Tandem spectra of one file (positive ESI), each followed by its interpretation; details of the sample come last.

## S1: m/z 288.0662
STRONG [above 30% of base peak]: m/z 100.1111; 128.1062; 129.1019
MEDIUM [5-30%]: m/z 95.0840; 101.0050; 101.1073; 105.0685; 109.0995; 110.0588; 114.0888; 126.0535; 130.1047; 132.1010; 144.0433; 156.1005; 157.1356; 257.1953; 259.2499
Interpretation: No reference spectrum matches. No formula scored well. Elutes at 5.7 min.

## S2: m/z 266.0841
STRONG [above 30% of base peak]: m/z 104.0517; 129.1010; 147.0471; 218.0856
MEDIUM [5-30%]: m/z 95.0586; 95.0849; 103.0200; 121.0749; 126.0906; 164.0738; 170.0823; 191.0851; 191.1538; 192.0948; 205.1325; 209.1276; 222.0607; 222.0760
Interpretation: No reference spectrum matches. No formula scored well. Elutes at 5.7 min.

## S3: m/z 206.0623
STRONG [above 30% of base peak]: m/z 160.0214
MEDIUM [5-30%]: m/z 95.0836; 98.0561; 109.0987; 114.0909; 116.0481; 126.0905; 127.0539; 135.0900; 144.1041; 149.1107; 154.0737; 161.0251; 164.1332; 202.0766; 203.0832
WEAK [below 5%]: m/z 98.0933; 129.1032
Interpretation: Best ion formula, uncertain: C11H12NOS+. Confidence 0.63. Elutes at 5.7 min.
Peaks: 116.0481 C8H6N+ (C3H6OS lost); 127.0539 C10H7+ (CH5NOS lost); 160.0214 C9H6NS+ (C2H6O lost)

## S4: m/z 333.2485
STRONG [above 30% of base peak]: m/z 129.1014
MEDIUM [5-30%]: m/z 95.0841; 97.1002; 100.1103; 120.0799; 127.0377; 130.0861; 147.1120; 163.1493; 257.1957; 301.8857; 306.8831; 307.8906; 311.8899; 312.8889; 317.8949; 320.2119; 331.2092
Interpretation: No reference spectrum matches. No formula scored well. Small ions: 100.1103 C6H14N+, 97.1002 C7H13+. Elutes at 5.8 min.

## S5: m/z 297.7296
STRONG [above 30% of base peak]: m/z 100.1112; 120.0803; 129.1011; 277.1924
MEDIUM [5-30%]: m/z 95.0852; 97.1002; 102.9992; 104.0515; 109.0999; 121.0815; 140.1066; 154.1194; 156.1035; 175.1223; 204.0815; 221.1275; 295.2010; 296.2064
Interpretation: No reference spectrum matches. No formula scored well. Small ions: 97.1002 C7H13+. Elutes at 5.8 min.

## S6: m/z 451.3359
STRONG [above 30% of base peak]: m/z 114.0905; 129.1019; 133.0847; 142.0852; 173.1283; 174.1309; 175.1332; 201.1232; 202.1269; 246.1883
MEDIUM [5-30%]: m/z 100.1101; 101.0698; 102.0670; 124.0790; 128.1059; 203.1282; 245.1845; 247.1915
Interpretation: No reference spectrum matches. No formula scored well. Small ions: 101.0698 C4H9N2O+, 100.1101 C6H14N+. Elutes at 5.8 min.

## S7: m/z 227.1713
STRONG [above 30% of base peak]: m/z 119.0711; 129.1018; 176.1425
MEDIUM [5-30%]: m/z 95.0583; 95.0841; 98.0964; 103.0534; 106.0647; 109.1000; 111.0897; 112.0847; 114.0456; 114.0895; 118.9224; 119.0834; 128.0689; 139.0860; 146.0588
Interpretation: Best ion formula, uncertain: C12H23N2O2+. A better scan would help confirm this. Confidence 0.50. Elutes at 5.8 min.
Peaks: 95.0583 C5H7N2+; 95.0841 C7H11+; 98.0964 C6H12N+; 103.0534 C8H7+; 106.0647 C7H8N+; 109.1000 C8H13+; 111.0897 C6H11N2+; 114.0895 C6H12NO+; 119.0834 C9H11+; 128.0689 C6H10NO2+ (C6H13N lost); 129.1018 C6H13N2O+ (C6H10O lost); 139.0860 C7H11N2O+ (C5H12O lost)
Candidates for C12H22N2O2 [M+H]+, with the chance of each: Cyclo(L-leucyl-leucyl), CC(C)CC1NC(=O)C(CC(C)C)NC1=O 0.22; Cyclo-(Leu-Ile), CCC(C)C1N=C(O)C(CC(C)C)N=C1O 0.03; none of these 0.75

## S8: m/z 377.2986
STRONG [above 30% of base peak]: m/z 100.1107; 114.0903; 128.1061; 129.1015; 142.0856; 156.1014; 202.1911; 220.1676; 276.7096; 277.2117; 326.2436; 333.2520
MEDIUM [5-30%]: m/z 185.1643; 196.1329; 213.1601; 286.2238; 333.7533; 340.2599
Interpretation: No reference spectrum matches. No formula scored well. Small ions: 100.1107 C6H14N+. Elutes at 5.8 min.

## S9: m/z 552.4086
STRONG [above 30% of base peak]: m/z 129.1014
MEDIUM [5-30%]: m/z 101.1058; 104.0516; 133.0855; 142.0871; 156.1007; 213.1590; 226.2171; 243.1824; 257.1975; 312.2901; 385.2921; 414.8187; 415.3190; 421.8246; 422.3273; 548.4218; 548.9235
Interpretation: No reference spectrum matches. No formula scored well. Small ions: 142.0871 C7H12NO2+, 101.1058 C5H13N2+. Elutes at 5.8 min.

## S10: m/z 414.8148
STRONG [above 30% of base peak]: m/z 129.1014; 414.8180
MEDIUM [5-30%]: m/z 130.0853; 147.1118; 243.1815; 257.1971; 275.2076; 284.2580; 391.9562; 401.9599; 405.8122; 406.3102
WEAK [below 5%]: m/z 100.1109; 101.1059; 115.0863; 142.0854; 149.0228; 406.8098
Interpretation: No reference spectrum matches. No formula scored well. Small ions: 115.0863 C5H11N2O+, 101.1059 C5H13N2+, 100.1109 C6H14N+. Elutes at 5.8 min.

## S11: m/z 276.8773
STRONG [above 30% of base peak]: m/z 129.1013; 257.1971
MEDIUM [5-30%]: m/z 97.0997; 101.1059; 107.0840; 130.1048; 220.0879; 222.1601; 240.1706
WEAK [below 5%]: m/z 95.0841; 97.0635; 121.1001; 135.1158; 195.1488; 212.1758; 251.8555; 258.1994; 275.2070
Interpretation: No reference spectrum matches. No formula scored well. Elutes at 5.9 min.

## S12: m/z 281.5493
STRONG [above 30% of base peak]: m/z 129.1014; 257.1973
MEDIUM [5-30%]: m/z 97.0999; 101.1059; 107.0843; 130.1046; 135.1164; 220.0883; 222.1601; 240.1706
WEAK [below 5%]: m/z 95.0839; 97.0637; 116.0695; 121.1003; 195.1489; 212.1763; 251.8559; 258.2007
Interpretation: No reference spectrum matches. No formula scored well. Elutes at 5.9 min.

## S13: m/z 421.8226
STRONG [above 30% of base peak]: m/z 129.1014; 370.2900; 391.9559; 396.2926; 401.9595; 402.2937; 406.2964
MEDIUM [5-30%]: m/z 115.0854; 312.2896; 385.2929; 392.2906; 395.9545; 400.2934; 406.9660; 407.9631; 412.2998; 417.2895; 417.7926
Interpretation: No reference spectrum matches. No formula scored well. Small ions: 115.0854 C5H11N2O+. Elutes at 5.9 min.

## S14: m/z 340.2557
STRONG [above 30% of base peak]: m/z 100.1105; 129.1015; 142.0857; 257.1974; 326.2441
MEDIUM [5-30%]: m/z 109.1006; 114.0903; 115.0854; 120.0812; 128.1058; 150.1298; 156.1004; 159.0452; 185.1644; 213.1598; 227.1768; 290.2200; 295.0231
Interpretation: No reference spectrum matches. Tentative formulas, best first: C18H34N3O3+ 0.25. Small ions: 115.0854 C5H11N2O+, 100.1105 C6H14N+. Elutes at 5.9 min.

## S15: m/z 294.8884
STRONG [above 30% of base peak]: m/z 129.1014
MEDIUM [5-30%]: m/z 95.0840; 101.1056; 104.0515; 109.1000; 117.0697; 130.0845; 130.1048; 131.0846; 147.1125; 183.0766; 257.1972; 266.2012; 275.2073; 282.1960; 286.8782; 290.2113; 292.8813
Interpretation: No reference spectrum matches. No formula scored well. Elutes at 5.9 min.

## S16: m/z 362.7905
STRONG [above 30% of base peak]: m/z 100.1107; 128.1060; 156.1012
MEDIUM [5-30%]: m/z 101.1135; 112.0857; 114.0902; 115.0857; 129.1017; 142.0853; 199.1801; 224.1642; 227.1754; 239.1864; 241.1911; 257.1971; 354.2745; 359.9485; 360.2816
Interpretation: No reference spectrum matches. No formula scored well. Small ions: 115.0857 C5H11N2O+, 100.1107 C6H14N+. Elutes at 6.0 min.

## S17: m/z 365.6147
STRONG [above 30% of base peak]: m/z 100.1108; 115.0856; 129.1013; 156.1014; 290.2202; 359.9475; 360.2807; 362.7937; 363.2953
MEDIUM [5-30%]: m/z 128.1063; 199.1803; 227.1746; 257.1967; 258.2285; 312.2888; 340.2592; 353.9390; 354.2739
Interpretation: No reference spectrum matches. No formula scored well. Small ions: 115.0856 C5H11N2O+, 100.1108 C6H14N+. Elutes at 6.0 min.

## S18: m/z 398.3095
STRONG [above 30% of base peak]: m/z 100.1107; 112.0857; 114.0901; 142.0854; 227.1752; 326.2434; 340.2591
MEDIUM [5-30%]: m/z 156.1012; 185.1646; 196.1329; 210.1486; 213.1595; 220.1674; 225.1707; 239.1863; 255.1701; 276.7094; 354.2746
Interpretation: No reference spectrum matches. No formula scored well. Small ions: 100.1107 C6H14N+. Elutes at 6.0 min.

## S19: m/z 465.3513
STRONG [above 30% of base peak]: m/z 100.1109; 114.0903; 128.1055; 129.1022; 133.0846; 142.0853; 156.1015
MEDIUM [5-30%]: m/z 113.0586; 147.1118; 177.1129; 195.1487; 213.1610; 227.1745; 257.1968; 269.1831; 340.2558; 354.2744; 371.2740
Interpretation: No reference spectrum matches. No formula scored well. Small ions: 100.1109 C6H14N+. Elutes at 6.0 min.

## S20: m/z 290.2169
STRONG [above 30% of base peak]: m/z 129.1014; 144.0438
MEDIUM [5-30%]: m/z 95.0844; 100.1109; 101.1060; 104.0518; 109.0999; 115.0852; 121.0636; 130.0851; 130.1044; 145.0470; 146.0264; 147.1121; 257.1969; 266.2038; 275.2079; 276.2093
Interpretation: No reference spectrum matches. No formula scored well. Small ions: 115.0852 C5H11N2O+, 101.1060 C5H13N2+, 100.1109 C6H14N+. Elutes at 6.1 min.

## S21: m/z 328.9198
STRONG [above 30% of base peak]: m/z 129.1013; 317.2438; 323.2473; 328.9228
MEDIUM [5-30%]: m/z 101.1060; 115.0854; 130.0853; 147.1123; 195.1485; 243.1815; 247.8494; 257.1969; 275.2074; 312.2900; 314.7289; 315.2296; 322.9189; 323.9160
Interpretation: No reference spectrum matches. No formula scored well. Small ions: 115.0854 C5H11N2O+, 101.1060 C5H13N2+. Elutes at 6.1 min.

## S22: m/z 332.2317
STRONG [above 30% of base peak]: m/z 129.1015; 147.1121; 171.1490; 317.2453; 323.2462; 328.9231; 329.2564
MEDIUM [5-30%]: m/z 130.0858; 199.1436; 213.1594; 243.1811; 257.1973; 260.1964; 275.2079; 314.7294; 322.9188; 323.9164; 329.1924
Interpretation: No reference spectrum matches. No formula scored well. Elutes at 6.1 min.

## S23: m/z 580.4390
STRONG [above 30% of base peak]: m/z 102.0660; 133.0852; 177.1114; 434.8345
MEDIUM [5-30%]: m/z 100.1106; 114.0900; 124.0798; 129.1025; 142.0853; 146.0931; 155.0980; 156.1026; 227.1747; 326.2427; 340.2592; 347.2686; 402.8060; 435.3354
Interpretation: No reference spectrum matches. No formula scored well. Small ions: 156.1026 C8H14NO2+, 100.1106 C6H14N+. Elutes at 6.1 min.

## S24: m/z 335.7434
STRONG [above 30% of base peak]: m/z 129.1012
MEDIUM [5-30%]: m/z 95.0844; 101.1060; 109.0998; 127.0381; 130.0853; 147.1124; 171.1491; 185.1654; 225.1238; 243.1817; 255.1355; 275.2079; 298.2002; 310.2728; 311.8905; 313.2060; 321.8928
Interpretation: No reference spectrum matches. No formula scored well. Small ions: 101.1060 C5H13N2+. Elutes at 6.1 min.

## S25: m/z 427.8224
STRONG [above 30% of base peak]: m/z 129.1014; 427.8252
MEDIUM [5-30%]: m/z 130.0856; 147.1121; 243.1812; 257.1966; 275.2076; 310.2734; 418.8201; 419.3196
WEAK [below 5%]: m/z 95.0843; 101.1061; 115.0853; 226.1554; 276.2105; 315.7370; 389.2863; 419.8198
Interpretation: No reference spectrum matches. No formula scored well. Small ions: 115.0853 C5H11N2O+, 101.1061 C5H13N2+. Elutes at 6.2 min.

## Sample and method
Organism or sample type: Photorhabdus or Xenorhabdus
Instrument: impact
Preparation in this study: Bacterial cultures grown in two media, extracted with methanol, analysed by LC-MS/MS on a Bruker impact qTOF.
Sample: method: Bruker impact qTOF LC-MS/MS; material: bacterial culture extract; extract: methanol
Project: PhotoXeno Thai screen
Repository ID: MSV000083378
